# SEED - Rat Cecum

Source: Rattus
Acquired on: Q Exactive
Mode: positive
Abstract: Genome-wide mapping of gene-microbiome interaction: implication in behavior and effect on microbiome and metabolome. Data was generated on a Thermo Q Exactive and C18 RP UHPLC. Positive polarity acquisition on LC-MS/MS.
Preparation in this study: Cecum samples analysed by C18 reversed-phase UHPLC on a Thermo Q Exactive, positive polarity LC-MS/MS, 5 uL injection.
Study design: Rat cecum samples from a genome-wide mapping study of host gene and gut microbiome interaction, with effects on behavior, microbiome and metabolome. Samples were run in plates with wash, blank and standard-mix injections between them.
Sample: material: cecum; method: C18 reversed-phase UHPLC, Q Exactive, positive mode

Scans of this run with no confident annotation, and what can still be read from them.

{"spectrum": "S1", "precursor": 349.2368, "chargeState": "1+", "rtSec": 197, "peakList": [[105.0698, 3, "C8H9+"], [107.0853, 6, "C8H11+"], [133.1008, 5, "C10H13+"], [145.1008, 6, "C11H13+"], [147.1163, 3, "C11H15+"], [159.1165, 7, "C12H15+ (C9H18O4 lost)"], [177.1271, 2, "C12H17O+ (C9H16O3 lost)"], [187.1115, 6, "C13H15O+ (C8H18O3 lost)"], [241.1949, 6, "C18H25+ (C3H8O4 lost)"], [267.2103, 7, "C20H27+ (CH6O4 lost)"], [277.1953, 2, "C21H25+ (H8O4 lost)"], [283.2046, 13, "C20H27O+ (CH6O3 lost)"], [285.2208, 7, "C20H29O+ (CH2O2 + H2O lost)"], [295.2050, 14, "C21H27O+ (3 H2O lost)"], [301.2144, 9], [313.2153, 9, "C21H29O2+ (2 H2O lost)"], [331.2263, 7, "C21H31O3+ (H2O lost)"], [349.2367, 100, "C21H33O4+ precursor"]]}
Assignment: [M+H]+ of C21H32O4; best candidate, uncertain: Alfadolone, CC12CC(=O)C3C(CCC4CC(O)CCC43C)C1CCC2C(=O)CO. Likely class: Steroids and steroid derivatives.
Ranked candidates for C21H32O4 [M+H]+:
- Alfadolone, CC12CC(=O)C3C(CCC4CC(O)CCC43C)C1CCC2C(=O)CO: 0.61
- CC(=O)C1(O)CCC2C3CCC4CC(O)CCC4(C)C3C(=O)CC21C: 0.07
- CC12CCCCC1CCC1C2C2CC3(C(O)O2)C(C(=O)CO)CCC13: 0.05
- CC12CCC(O)CC1CCC1C2C(=O)CC2(C)C1CCC(=O)C2(C)O: 0.04
- not listed: 0.23

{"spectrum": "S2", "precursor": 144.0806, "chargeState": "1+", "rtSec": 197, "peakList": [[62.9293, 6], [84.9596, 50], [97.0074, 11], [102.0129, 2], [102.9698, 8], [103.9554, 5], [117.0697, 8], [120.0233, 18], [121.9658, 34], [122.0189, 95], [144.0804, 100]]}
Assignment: The ion is C10H10N+. May be an in-source fragment. Much of the strong signal is not assigned to this ion.

{"spectrum": "S3", "precursor": 305.1854, "chargeState": "1+", "rtSec": 198, "peakList": [[95.0854, 6, "C7H11+"], [124.0750, 5, "C7H10NO+ (C10H15NO2 lost)"], [138.0910, 8, "C8H12NO+ (C9H13NO2 lost)"], [146.0266, 10], [166.0856, 24, "C9H12NO2+ (C8H13NO lost)"], [168.2176, 4], [180.1013, 100, "C10H14NO2+ (C7H11NO lost)"], [201.0936, 9], [228.1049, 8], [245.1636, 6, "C15H21N2O+ (C2H4O2 lost)"]]}
Assignment: The ion is C17H25N2O3+. A better scan would help confirm this.

{"spectrum": "S4", "precursor": 389.2293, "chargeState": "1+", "rtSec": 198, "peakList": [[371.2185, 33, "C21H32NaO4+ (H2O lost)"], [372.2223, 5], [389.2290, 100, "C21H34NaO5+ precursor"]]}
Assignment: [M+Na]+ of C21H34O5; best candidate, uncertain: Arbaprostil, CCCCCC(C)(O)C=CC1C(O)CC(=O)C1CC=CCCCC(=O)O. Likely class: Fatty Acyls.
Ranked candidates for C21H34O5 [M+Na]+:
- Arbaprostil, CCCCCC(C)(O)C=CC1C(O)CC(=O)C1CC=CCCCC(=O)O: 0.65
- Prostaglandin E2 methyl ester, CCCCCC(O)C=CC1C(O)CC(=O)C1CC=CCCCC(=O)OC: 0.04
- CCCCCC(O)C=CC1C(CCCCCCC(=O)O)=C(C=O)CC1O: 0.03
- not listed: 0.28

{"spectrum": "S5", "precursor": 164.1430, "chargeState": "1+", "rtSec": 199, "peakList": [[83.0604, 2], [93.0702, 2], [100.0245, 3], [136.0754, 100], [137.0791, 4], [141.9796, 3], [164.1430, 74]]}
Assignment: The ion is C11H18N+. Much of the strong signal is not assigned to this ion.

{"spectrum": "S6", "precursor": 445.2324, "chargeState": "1+", "rtSec": 202, "peakList": [[72.0809, 62, "C4H10N+"], [137.0593, 44, "C8H9O2+"], [138.0627, 2], [179.0698, 16, "C10H11O3+"], [249.1597, 5, "C14H21N2O2+ (C10H12O4 lost)"], [250.1431, 100, "C14H20NO3+ (C10H13NO3 lost)"], [251.1452, 9], [267.1695, 71, "C14H23N2O3+ (C10H10O3 lost)"], [268.1726, 7], [445.2323, 16, "C24H33N2O6+ precursor"]]}
Assignment: [M+H]+ of C24H32N2O6; best candidate, uncertain: JBIR-94, COc1cc(CCC(=O)NCCCCNC(=O)CCc2ccc(O)c(OC)c2)ccc1O. Likely class: Phenols.
Ranked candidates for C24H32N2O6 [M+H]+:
- JBIR-94, COc1cc(CCC(=O)NCCCCNC(=O)CCc2ccc(O)c(OC)c2)ccc1O: 0.70
- not listed: 0.30

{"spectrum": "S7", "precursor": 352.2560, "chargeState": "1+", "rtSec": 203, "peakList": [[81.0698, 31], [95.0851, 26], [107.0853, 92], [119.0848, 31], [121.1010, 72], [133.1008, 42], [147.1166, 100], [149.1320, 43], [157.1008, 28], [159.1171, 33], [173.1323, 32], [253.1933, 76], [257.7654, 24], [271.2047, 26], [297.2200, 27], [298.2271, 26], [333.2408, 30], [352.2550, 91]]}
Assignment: Small ions: 149.1320 C11H17+, 147.1166 C11H15+, 133.1008 C10H13+, 121.1010 C9H13+, 119.0848 C9H11+, 107.0853 C8H11+, 95.0851 C7H11+, 81.0698 C6H9+. No confident formula. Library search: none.

{"spectrum": "S8", "precursor": 164.0704, "chargeState": "1+", "rtSec": 207, "peakList": [[91.0541, 4, "C7H7+ (C2H3NO2 lost)"], [100.0242, 4], [136.0754, 100, "C8H10NO+ (CO lost)"], [137.0786, 5], [164.0702, 26, "C9H10NO2+ precursor"]]}
Assignment: The ion is C9H10NO2+. A better scan would help confirm this.
Ranked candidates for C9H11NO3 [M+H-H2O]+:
- Tyrosine, NC(Cc1ccc(O)cc1)C(=O)O: 0.27
- not listed: 0.73

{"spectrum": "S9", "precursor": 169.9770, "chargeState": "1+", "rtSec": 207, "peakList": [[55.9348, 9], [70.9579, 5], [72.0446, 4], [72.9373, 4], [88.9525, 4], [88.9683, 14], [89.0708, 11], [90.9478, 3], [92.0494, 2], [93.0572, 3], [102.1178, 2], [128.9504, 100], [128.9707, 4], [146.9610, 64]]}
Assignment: Reads as inorganic or metal-containing ion.

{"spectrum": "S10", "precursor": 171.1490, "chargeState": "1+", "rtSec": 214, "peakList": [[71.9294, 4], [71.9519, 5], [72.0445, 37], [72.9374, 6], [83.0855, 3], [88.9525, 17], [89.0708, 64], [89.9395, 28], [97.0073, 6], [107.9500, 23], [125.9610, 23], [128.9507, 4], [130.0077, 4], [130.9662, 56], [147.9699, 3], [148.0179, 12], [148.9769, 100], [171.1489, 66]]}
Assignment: Best ion formula, uncertain: C9H19N2O+. Much of the strong signal is not assigned to this ion.

{"spectrum": "S11", "precursor": 315.1219, "chargeState": "1+", "rtSec": 214, "peakList": [[105.0695, 4], [107.0490, 30, "C7H7O+"], [108.1428, 3], [121.0645, 3], [123.0442, 17, "C7H7O2+ (C11H12O3 lost)"], [126.0301, 2], [133.0646, 100, "C9H9O+ (C9H10O4 lost)"], [134.0682, 3], [145.0643, 3], [149.0593, 36, "C9H9O2+ (C9H10O3 lost)"], [161.0605, 2], [165.0537, 13, "C9H9O3+ (C9H10O2 lost)"], [251.1083, 3], [261.0906, 3], [264.0754, 3], [279.1007, 15, "C18H15O3+ (2 H2O lost)"], [297.1112, 19, "C18H17O4+ (H2O lost)"], [315.1212, 9, "C18H19O5+ precursor"]]}
Assignment: Tentatively 6-Hydroxyenterolactone, O=C1OCC(Cc2cccc(O)c2)C1Cc1cc(O)ccc1O or a related isomer (C18H18O5, [M+H]+). Likely class: Furanoid lignans.
Ranked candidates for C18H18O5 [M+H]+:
- 5-Hydroxyenterolactone, O=C1OCC(Cc2cccc(O)c2)C1Cc1cc(O)cc(O)c1: 0.26
- 4'-Hydroxyenterolactone, O=C1OCC(Cc2ccc(O)c(O)c2)C1Cc1cccc(O)c1: 0.10
- 4-Hydroxyenterolactone, O=C1OCC(Cc2cccc(O)c2)C1Cc1ccc(O)c(O)c1: 0.08
- 6'-Hydroxyenterolactone, O=C1OCC(Cc2cc(O)ccc2O)C1Cc1cccc(O)c1: 0.04
- 6-Hydroxyenterolactone, O=C1OCC(Cc2cccc(O)c2)C1Cc1cc(O)ccc1O: 0.04
- not listed: 0.48

{"spectrum": "S12", "precursor": 295.0956, "chargeState": "1+", "rtSec": 216, "peakList": [[62.0697, 3], [64.9204, 3], [66.9064, 3], [81.0328, 3], [84.9594, 5], [133.0644, 100, "C9H9O+ (C9H6O3 lost)"], [149.0595, 6, "C9H9O2+ (C9H6O2 lost)"], [165.0550, 8, "C9H9O3+ (C9H6O lost)"], [214.9158, 4], [227.8846, 3], [232.9278, 28], [239.7479, 3], [250.9381, 17], [255.7188, 3], [260.1559, 3], [279.1017, 3]]}
Assignment: The ion is C18H15O4+. A better scan would help confirm this.

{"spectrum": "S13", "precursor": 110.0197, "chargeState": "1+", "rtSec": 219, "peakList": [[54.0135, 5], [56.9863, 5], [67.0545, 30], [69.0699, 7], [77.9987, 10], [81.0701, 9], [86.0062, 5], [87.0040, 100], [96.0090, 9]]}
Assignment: Probably not a sample metabolite as such: magnesium adduct ion, MgC2H4N3O+. A better scan would help confirm this.

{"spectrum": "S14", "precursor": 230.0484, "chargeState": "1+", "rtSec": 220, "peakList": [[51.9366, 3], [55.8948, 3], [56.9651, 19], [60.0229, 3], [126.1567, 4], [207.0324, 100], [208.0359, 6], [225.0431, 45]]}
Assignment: Reads as siloxane background ion.

{"spectrum": "S15", "precursor": 295.2048, "chargeState": "1+", "rtSec": 220, "peakList": [[53.9840, 5], [85.0649, 9, "C5H9O+"], [105.0701, 7, "C8H9+ (C13H18O lost)"], [119.9719, 7], [121.1017, 7, "C9H13+ (C12H14O lost)"], [157.1005, 8, "C12H13+ (C9H14O lost)"], [169.1020, 13], [170.8625, 7], [181.1009, 36, "C14H13+ (C7H14O lost)"], [183.1169, 9, "C14H15+ (C7H12O lost)"], [195.1173, 15, "C15H15+ (C6H12O lost)"], [226.8985, 7], [237.1668, 11], [251.1789, 31, "C19H23+ (C2H4O lost)"], [277.2195, 9], [295.2042, 100, "C21H27O+ precursor"]]}
Assignment: Best ion formula, uncertain: C21H27O+.
Ranked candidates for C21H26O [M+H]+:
- CC=Cc1ccc2c(c1)CCC1C2CCC2(C)C(=O)CCC12: 0.09
- C=Cc1cc2c(cc1C)C1CCC3(C)C(=O)CCC3C1CC2: 0.09
- C#CCC12CCCC=C1CCC1C2=CCC2(C)C(=O)CCC12: 0.09
- not listed: 0.73
